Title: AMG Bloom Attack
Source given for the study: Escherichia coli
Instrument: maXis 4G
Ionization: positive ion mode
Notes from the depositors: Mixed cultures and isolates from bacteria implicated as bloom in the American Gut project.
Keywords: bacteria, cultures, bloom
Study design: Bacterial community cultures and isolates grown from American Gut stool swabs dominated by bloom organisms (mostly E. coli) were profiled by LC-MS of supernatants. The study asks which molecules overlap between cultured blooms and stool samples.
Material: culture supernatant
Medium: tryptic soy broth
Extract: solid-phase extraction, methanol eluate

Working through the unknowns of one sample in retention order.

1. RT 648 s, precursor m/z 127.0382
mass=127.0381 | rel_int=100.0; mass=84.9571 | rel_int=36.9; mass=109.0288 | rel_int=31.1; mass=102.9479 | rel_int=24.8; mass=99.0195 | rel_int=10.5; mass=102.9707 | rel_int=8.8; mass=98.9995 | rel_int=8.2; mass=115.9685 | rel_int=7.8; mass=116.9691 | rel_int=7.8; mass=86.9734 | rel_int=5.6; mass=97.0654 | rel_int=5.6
Best ion formula, uncertain: C6H7O3+.

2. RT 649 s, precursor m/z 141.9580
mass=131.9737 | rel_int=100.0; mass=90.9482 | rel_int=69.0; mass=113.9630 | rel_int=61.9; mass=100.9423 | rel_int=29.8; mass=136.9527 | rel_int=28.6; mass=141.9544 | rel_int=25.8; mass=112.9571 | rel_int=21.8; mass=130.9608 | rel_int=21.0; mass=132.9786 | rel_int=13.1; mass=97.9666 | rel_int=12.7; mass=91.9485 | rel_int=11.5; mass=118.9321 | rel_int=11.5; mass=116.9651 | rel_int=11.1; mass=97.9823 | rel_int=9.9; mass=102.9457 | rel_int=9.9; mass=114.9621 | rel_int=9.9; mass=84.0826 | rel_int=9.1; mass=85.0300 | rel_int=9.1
Reads as inorganic or metal-containing ion.

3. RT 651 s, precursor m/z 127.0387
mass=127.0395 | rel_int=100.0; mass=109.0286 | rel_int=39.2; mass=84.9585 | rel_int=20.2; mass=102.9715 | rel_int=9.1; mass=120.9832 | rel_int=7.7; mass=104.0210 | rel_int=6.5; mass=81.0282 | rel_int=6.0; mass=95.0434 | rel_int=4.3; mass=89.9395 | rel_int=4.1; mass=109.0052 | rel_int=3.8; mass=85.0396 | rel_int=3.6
Composition C6H7O3+; not identified further.

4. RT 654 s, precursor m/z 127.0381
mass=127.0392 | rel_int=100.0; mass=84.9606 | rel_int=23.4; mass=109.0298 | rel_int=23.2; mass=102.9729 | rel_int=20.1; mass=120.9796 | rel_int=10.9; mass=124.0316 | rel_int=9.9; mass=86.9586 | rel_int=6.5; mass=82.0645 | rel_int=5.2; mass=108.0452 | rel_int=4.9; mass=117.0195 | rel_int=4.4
Reads as inorganic or metal-containing ion.

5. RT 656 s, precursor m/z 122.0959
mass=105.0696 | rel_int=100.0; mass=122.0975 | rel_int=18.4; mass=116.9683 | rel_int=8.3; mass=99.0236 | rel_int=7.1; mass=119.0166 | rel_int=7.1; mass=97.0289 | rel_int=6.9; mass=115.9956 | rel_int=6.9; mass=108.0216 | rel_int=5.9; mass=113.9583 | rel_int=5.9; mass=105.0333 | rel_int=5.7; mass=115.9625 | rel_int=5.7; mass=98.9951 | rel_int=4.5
Composition C8H12N+; not identified further. This scan alone may not settle the call.
Peak assignments: 105.0696 = C8H9+ (NH3 lost); 122.0975 = precursor

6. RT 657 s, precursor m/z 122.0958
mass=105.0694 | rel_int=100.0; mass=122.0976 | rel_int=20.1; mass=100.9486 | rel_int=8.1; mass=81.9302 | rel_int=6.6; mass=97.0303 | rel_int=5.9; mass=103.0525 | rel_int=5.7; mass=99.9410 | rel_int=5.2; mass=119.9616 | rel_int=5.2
Composition C8H12N+; not identified further. Likely class: Benzene and substituted derivatives. This scan alone may not settle the call.
Peak assignments: 105.0694 = C8H9+ (NH3 lost); 122.0976 = precursor

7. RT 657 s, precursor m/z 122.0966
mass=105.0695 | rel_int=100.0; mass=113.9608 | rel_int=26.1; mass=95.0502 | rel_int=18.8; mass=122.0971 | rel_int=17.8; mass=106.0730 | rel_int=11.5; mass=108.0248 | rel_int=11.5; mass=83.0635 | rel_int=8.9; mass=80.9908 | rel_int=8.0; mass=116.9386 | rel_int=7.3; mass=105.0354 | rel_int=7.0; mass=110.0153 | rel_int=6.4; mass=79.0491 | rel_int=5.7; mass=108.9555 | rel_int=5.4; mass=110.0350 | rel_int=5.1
Composition C8H12N+; not identified further. This scan alone may not settle the call.
Peak assignments: 105.0695 = C8H9+ (NH3 lost); 122.0971 = precursor

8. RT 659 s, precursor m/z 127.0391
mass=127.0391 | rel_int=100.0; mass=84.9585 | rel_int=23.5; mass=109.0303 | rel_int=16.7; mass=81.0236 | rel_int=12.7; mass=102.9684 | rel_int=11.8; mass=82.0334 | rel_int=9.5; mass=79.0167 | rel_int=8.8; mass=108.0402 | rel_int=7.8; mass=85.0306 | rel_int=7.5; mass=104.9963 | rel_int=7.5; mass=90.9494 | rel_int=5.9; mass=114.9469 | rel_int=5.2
Best ion formula, uncertain: C6H7O3+. This scan alone may not settle the call.
